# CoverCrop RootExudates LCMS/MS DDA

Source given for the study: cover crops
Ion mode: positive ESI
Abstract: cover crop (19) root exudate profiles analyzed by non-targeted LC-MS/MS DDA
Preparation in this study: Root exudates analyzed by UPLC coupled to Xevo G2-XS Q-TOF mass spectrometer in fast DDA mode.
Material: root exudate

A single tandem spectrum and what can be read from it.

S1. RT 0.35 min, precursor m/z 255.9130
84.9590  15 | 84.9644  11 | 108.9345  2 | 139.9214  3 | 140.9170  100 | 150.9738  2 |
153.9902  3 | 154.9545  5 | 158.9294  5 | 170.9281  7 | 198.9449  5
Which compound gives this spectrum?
Reads as inorganic or metal-containing ion. Estimated probability 0.65.
